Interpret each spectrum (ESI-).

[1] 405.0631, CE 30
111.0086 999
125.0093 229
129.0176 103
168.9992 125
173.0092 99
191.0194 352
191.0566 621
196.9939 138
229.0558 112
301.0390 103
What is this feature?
By mass alone: 173.0092 C6H5O6-, 111.0086 C5H3O3-. The spectrum may be mixed. tR 43 s.

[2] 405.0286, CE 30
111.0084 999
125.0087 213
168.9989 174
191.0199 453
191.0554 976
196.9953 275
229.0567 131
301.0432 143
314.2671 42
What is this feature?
By mass alone: 111.0084 C5H3O3-. Ranked ion formulas (unconfirmed): C12H14N4O8PS- (96% of fragment height). tR 45 s.

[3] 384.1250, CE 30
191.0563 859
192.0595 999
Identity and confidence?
Tentative composition C14H23O12-. The selected precursor is its M+1 isotope peak. tR 46 s.

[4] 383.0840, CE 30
127.0402 32
173.0440 24
191.0559 999 C7H11O6-
What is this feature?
Tentative composition C13H19O13-. Confidence 0.65. The spectrum may be mixed. tR 51 s.

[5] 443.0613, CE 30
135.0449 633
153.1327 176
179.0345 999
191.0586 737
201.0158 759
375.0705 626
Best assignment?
Ranked ion formulas (unconfirmed): C15H16N4O10P- (91% of fragment height). tR 85 s.

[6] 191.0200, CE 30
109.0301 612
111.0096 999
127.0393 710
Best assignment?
[M-H]- of C6H8O7; a weak lead is Citric acid, O=C(O)CC(O)(CC(=O)O)C(=O)O or something close to it. The spectrum may be mixed. tR 90 s.

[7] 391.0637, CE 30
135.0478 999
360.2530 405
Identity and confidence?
Tentative composition C16H16NaO10-. Another ion of the same compound would help confirm this. Some main peaks are unassigned, so the spectrum may be mixed. tR 135 s.

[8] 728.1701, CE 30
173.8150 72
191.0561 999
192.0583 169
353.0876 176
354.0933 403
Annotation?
No annotation. tR 199 s.

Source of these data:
Species: Ipomoea batatas
Instrument: Shimadzu LCMS-9030
Study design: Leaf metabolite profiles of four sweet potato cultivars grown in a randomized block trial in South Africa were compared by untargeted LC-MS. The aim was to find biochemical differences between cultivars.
Extract: 80% methanol
Method: reversed-phase C18, negative mode, Shimadzu LCMS-9030 qTOF
Strain: Atacama
Material: leaves
Data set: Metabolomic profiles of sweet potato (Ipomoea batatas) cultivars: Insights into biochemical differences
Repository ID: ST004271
